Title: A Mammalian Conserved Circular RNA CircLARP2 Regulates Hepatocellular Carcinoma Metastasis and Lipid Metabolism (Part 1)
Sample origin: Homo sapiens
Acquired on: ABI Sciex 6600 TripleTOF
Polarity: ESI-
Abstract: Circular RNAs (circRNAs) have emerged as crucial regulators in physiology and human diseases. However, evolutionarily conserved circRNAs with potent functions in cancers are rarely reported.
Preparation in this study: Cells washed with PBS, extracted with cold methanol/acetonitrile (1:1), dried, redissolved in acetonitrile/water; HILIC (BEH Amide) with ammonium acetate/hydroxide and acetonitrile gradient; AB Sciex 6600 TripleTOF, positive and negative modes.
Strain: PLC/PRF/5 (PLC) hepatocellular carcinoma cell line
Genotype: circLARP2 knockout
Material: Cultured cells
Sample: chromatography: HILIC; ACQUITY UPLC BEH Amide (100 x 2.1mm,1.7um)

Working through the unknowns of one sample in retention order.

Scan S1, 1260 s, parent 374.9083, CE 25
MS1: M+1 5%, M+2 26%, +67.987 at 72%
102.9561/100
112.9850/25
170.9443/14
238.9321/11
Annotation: Probably not a sample metabolite as such: salt cluster ion, C5H5O10ClNa5-.

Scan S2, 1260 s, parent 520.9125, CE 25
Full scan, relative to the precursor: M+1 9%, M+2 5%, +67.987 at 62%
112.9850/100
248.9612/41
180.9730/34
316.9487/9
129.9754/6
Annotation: Likely inorganic or metal-containing ion.

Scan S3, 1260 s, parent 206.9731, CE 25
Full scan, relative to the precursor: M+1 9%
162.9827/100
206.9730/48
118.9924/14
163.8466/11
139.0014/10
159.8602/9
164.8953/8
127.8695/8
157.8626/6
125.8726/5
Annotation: Likely inorganic or metal-containing ion.

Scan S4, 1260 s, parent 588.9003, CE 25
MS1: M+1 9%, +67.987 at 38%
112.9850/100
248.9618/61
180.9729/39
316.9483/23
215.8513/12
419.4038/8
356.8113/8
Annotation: Likely inorganic or metal-containing ion.

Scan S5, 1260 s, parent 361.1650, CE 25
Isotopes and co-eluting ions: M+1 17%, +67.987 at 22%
157.0115/100 (C4H6NaO5-)
236.1062/65 (C13H16O4-•)
293.1778/46
221.1558/26 (C14H21O2-)
89.0236/26
361.1645/14 (C18H26NaO6- precursor)
112.9848/11
216.2481/8
225.8989/7
202.0453/5
119.9458/5
Annotation: C18H26NaO6-; most likely C17H26O4 as [M-H+HCOONa]-. No structure assigned. Another ion of the same compound would help confirm this.

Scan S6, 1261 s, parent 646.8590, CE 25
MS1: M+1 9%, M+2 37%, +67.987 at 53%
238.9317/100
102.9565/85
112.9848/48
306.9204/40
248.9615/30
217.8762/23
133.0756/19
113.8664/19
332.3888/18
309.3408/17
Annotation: Likely inorganic or metal-containing ion.

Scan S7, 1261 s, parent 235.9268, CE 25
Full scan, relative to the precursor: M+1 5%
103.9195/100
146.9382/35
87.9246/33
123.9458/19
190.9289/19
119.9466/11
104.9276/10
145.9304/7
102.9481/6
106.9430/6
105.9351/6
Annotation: Likely inorganic or metal-containing ion.

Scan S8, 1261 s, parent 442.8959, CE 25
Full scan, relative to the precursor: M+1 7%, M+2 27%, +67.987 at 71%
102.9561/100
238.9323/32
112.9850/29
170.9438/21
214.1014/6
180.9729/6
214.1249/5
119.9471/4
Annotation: Likely inorganic or metal-containing ion.

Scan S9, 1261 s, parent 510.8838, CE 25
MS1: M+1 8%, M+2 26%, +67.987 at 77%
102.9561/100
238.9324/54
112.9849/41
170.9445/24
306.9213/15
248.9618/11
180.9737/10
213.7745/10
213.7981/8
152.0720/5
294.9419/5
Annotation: Likely inorganic or metal-containing ion.

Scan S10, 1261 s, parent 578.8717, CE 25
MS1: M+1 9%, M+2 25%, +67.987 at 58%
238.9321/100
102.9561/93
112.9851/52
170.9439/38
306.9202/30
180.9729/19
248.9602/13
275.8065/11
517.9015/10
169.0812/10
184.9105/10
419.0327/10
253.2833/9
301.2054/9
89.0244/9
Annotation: Likely inorganic or metal-containing ion.

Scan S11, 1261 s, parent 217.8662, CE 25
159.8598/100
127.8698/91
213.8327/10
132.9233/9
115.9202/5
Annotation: Likely inorganic or metal-containing ion.

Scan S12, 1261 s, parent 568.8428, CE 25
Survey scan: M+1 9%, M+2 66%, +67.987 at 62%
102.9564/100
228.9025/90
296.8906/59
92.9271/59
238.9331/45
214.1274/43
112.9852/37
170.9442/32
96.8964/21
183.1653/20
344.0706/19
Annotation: Likely inorganic or metal-containing ion.

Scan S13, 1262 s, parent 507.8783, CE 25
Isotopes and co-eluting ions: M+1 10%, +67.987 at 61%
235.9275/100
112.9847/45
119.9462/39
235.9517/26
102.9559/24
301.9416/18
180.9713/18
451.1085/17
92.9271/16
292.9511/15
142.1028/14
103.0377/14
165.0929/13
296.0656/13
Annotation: Likely inorganic or metal-containing ion.

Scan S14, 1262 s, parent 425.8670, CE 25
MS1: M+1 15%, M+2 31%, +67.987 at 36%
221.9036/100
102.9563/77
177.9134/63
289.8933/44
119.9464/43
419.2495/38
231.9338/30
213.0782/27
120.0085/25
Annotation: Likely inorganic or metal-containing ion.

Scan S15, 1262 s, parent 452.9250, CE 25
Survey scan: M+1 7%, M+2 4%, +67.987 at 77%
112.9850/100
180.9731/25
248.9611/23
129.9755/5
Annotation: Likely inorganic or metal-containing ion.
